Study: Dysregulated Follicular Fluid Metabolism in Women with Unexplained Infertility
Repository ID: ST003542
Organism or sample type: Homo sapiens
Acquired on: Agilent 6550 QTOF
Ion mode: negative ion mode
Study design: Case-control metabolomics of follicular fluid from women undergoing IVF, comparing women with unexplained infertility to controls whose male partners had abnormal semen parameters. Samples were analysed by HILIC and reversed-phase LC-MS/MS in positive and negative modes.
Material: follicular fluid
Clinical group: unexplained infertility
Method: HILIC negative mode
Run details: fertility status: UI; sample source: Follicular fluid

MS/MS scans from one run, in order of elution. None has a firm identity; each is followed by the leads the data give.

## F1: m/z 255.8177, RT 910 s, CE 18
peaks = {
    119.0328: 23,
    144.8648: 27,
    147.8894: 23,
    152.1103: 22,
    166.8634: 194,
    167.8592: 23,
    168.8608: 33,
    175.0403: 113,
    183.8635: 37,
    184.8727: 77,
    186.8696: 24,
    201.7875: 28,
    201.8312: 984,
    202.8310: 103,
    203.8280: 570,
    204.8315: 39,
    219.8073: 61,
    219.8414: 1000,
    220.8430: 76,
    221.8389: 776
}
Likely inorganic or metal-containing ion. (p = 0.80)

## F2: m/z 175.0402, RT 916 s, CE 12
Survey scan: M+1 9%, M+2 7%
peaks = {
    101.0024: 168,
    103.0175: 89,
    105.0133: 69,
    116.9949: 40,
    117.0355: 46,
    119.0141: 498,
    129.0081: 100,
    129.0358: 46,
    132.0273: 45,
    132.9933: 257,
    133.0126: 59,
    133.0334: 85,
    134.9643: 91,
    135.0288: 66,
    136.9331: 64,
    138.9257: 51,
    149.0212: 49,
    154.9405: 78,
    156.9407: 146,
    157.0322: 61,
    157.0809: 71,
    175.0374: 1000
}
Reads as calcium adduct ion (CaC4H11N2O3-). A better scan would help confirm this. (p = 0.80)

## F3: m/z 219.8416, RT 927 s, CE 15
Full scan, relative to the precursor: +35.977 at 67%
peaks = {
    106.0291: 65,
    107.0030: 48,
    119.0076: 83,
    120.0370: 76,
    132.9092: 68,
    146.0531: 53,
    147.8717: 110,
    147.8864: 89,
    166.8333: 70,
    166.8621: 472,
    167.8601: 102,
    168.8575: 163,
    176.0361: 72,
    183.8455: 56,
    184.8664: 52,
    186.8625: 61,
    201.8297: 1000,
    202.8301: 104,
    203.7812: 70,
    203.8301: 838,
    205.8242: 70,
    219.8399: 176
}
Likely inorganic or metal-containing ion. (p = 0.80)

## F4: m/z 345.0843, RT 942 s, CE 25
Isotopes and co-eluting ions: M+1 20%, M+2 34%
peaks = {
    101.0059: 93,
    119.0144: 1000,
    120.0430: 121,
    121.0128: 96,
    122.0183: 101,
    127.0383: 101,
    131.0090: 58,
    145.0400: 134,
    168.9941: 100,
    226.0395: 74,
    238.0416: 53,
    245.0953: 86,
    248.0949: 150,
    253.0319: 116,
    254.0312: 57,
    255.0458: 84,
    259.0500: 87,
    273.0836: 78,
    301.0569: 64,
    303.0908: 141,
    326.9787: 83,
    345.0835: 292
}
Tentative formulas, best first: C12H17N4O6S- (77% of fragment height). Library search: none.

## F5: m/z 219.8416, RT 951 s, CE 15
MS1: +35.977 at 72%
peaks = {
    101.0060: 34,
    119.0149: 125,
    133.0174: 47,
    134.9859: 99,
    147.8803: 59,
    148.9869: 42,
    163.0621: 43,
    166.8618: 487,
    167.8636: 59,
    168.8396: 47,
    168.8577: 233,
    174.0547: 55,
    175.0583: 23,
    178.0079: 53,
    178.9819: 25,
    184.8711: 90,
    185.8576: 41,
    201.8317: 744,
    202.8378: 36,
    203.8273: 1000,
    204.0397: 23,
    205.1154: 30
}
Likely inorganic or metal-containing ion. (p = 0.80)

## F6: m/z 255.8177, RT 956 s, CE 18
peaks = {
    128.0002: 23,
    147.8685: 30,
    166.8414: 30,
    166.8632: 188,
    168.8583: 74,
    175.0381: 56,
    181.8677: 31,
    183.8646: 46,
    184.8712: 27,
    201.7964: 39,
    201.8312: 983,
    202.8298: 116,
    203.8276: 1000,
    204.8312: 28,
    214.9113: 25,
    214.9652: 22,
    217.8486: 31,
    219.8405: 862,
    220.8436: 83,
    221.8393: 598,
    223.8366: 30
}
Likely inorganic or metal-containing ion. (p = 0.80)

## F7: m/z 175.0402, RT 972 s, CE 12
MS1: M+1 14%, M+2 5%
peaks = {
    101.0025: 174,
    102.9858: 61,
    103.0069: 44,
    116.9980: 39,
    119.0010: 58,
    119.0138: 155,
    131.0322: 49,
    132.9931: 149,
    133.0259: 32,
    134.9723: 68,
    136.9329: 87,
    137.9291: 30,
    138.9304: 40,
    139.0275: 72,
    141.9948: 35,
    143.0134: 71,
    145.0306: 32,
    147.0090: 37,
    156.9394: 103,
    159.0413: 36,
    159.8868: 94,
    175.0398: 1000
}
Neutral losses: C2H4 to 147.0090, CH2O to 145.0306, CH4O to 143.0134, C3H6 to 132.9931. No confident formula. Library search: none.

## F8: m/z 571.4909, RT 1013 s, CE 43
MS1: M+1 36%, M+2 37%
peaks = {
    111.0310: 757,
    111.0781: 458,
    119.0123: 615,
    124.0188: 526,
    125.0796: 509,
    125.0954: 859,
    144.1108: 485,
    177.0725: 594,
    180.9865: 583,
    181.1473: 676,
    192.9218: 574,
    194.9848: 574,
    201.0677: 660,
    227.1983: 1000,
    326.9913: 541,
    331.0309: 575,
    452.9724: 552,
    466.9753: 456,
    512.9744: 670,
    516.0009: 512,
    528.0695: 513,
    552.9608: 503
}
Best ion formula, uncertain: C34H67O6-. Much of the strong signal is not assigned to this ion.
